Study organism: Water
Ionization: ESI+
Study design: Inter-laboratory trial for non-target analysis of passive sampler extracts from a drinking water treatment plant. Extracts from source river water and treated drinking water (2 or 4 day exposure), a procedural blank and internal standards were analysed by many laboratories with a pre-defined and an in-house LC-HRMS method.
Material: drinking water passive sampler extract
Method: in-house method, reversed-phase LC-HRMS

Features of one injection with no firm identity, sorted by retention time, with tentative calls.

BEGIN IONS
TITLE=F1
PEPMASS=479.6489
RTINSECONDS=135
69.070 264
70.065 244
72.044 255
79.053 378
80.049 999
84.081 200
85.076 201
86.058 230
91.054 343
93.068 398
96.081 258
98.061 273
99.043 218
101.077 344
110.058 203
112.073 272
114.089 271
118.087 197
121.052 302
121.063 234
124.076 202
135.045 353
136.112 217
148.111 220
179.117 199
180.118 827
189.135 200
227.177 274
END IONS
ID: Small ions: 136.112 C9H14N+, 124.076 C7H10NO+, 118.087 C5H12NO2+, 96.081 C6H10N+, 85.076 C4H9N2+, 84.081 C5H10N+, 72.044 C3H6NO+, 70.065 C4H8N+, 69.070 C5H9+. Commonly read as 84.081 (lysine or pipecolate immonium), 70.065 (proline immonium), though other structures fit. No formula scored well. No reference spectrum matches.

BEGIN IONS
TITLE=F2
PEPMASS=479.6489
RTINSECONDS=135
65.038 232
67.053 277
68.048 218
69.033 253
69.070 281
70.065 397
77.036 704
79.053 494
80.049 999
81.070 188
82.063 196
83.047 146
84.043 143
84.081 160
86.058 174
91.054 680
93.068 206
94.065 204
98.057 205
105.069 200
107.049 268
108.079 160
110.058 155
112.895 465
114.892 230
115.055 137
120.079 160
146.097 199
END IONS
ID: Small ions: 107.049 C7H7O+, 84.081 C5H10N+, 81.070 C6H9+, 70.065 C4H8N+, 69.070 C5H9+. Commonly read as 84.081 (lysine or pipecolate immonium), 70.065 (proline immonium), though other structures fit. No formula scored well. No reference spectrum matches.

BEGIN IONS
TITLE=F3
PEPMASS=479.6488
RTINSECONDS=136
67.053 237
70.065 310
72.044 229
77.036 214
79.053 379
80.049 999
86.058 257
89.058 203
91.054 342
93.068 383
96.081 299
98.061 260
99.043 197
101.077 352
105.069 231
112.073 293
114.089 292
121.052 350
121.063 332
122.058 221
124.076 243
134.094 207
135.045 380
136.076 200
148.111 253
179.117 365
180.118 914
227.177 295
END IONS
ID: Small ions: 136.076 C8H10NO+, 124.076 C7H10NO+, 96.081 C6H10N+, 72.044 C3H6NO+, 70.065 C4H8N+. Commonly read as 136.076 (tyrosine immonium), 70.065 (proline immonium), though other structures fit. No formula scored well. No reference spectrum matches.

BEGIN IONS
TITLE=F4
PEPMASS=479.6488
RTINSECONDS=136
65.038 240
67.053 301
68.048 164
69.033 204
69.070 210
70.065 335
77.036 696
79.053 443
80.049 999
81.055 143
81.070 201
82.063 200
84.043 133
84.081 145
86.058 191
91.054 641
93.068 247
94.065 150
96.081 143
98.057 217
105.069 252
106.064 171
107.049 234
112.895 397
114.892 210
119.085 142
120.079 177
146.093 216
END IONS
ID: Small ions: 107.049 C7H7O+, 96.081 C6H10N+, 84.081 C5H10N+, 81.070 C6H9+, 70.065 C4H8N+, 69.070 C5H9+. Commonly read as 70.065 (proline immonium), though other structures fit. No formula scored well. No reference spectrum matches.

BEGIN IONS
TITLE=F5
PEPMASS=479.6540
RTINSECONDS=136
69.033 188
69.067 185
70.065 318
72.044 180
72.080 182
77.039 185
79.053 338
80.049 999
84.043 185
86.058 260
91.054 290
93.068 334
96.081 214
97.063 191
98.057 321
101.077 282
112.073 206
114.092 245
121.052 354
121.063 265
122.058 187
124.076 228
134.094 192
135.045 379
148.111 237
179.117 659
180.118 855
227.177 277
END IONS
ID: Small ions: 124.076 C7H10NO+, 96.081 C6H10N+, 72.044 C3H6NO+, 70.065 C4H8N+. Commonly read as 70.065 (proline immonium), though other structures fit. No formula scored well. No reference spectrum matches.

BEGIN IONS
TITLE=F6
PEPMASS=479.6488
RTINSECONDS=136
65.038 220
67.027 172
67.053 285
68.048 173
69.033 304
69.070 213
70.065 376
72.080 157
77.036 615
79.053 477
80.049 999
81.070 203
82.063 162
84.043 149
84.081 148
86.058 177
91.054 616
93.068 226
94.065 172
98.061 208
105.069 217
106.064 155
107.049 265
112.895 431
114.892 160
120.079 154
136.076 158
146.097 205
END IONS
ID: Small ions: 136.076 C8H10NO+, 107.049 C7H7O+, 84.081 C5H10N+, 81.070 C6H9+, 70.065 C4H8N+, 69.070 C5H9+. Commonly read as 136.076 (tyrosine immonium), 70.065 (proline immonium), though other structures fit. No formula scored well. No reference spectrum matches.

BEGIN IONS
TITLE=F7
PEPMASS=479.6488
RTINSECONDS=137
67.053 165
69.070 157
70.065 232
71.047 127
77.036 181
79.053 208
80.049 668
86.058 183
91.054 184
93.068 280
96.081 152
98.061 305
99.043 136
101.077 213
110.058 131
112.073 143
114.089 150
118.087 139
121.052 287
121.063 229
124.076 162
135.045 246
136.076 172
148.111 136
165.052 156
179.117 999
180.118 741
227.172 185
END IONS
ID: Small ions: 136.076 C8H10NO+, 124.076 C7H10NO+, 118.087 C5H12NO2+, 96.081 C6H10N+, 70.065 C4H8N+, 69.070 C5H9+. Commonly read as 136.076 (tyrosine immonium), 70.065 (proline immonium), though other structures fit. No formula scored well. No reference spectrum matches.

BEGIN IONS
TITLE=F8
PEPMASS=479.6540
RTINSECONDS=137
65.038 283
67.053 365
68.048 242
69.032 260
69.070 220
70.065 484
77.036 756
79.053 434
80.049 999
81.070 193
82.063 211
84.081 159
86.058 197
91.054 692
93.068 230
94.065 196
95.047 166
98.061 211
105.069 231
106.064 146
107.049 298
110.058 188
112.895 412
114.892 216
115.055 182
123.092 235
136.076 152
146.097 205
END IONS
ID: Small ions: 136.076 C8H10NO+, 123.092 C7H11N2+, 107.049 C7H7O+, 84.081 C5H10N+, 81.070 C6H9+, 70.065 C4H8N+, 69.070 C5H9+. Commonly read as 136.076 (tyrosine immonium), 84.081 (lysine or pipecolate immonium), 70.065 (proline immonium), though other structures fit. No formula scored well. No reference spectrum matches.

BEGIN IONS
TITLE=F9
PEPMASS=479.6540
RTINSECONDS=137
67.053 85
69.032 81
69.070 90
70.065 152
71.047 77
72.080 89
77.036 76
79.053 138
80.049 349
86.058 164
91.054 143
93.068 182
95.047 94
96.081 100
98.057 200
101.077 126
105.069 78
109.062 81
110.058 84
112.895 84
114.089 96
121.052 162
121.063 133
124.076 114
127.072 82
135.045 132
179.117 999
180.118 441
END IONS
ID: Small ions: 124.076 C7H10NO+, 96.081 C6H10N+, 70.065 C4H8N+, 69.070 C5H9+. Commonly read as 70.065 (proline immonium), though other structures fit. No formula scored well. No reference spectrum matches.

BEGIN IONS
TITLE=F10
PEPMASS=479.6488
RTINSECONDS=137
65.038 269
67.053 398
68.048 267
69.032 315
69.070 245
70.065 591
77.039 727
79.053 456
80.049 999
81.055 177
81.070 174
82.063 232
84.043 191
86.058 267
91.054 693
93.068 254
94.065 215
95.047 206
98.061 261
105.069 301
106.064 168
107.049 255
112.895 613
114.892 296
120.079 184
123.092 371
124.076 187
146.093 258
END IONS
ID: Small ions: 124.076 C7H10NO+, 123.092 C7H11N2+, 107.049 C7H7O+, 81.070 C6H9+, 70.065 C4H8N+, 69.070 C5H9+. Commonly read as 70.065 (proline immonium), though other structures fit. No formula scored well. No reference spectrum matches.

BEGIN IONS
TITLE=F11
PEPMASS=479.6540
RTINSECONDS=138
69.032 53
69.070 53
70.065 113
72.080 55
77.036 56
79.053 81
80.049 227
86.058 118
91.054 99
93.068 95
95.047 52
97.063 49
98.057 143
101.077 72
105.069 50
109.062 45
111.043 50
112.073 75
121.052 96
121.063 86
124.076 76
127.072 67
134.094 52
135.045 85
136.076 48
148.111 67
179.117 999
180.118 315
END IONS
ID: Small ions: 124.076 C7H10NO+, 70.065 C4H8N+, 69.070 C5H9+. No formula scored well. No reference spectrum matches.

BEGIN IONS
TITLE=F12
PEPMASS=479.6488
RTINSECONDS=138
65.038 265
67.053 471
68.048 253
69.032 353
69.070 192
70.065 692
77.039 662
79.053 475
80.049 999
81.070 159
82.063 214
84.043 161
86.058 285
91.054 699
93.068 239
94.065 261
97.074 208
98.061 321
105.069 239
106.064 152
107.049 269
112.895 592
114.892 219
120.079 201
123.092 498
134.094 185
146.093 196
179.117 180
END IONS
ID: Small ions: 123.092 C7H11N2+, 107.049 C7H7O+, 81.070 C6H9+, 70.065 C4H8N+, 69.070 C5H9+. Commonly read as 70.065 (proline immonium), though other structures fit. No formula scored well. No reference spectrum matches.

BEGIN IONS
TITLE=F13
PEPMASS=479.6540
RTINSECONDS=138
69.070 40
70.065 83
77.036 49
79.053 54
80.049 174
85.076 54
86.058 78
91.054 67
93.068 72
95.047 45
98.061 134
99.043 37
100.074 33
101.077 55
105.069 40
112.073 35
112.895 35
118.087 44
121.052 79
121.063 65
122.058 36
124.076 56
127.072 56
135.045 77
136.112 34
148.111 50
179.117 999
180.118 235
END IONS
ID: Small ions: 124.076 C7H10NO+, 85.076 C4H9N2+, 70.065 C4H8N+. No formula scored well. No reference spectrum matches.

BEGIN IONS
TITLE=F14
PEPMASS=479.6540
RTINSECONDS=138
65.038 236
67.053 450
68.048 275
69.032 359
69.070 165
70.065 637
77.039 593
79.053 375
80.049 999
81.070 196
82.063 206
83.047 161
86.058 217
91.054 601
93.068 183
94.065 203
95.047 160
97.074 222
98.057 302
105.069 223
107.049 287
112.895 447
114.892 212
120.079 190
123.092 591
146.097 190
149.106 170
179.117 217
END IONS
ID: Small ions: 123.092 C7H11N2+, 107.049 C7H7O+, 81.070 C6H9+, 70.065 C4H8N+, 69.070 C5H9+. Commonly read as 70.065 (proline immonium), though other structures fit. No formula scored well. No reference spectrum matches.

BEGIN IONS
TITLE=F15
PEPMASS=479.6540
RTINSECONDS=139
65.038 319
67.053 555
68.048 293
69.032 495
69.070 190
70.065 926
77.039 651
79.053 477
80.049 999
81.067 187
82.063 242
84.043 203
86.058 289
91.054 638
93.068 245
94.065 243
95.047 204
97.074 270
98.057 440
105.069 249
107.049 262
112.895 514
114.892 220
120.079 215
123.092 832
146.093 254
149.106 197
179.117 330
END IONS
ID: Small ions: 123.092 C7H11N2+, 107.049 C7H7O+, 70.065 C4H8N+, 69.070 C5H9+. Commonly read as 70.065 (proline immonium), though other structures fit. No formula scored well. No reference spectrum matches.

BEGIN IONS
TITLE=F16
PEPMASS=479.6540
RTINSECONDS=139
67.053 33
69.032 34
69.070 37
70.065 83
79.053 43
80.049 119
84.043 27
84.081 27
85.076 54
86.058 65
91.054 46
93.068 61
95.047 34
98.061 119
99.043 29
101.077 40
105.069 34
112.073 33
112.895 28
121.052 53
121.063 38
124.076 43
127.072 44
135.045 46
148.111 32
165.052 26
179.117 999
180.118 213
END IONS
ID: Small ions: 85.076 C4H9N2+, 70.065 C4H8N+. No formula scored well. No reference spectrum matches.

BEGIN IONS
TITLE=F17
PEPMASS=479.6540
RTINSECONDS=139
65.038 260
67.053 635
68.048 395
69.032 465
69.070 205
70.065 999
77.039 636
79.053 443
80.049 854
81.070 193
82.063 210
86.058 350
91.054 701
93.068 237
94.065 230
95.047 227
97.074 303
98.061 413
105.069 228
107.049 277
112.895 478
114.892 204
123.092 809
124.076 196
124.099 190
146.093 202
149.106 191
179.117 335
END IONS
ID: Small ions: 124.076 C7H10NO+, 123.092 C7H11N2+, 107.049 C7H7O+, 81.070 C6H9+, 70.065 C4H8N+, 69.070 C5H9+. Commonly read as 70.065 (proline immonium), though other structures fit. No formula scored well. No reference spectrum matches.

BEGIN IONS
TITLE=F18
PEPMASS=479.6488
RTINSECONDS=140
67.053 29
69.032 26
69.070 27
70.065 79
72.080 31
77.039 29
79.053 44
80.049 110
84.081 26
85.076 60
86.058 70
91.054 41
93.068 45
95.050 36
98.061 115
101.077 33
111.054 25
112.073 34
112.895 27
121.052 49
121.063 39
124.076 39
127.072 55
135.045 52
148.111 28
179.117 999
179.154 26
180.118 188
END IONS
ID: Small ions: 85.076 C4H9N2+, 70.065 C4H8N+. No formula scored well. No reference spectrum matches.

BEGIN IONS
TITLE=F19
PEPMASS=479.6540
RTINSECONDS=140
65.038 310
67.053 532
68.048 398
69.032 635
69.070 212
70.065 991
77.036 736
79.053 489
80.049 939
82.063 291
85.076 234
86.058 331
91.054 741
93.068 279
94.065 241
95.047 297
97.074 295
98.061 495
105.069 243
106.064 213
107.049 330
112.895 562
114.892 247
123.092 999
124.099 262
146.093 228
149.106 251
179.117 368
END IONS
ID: Small ions: 123.092 C7H11N2+, 107.049 C7H7O+, 85.076 C4H9N2+, 70.065 C4H8N+, 69.070 C5H9+. Commonly read as 70.065 (proline immonium), though other structures fit. No formula scored well. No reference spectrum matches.
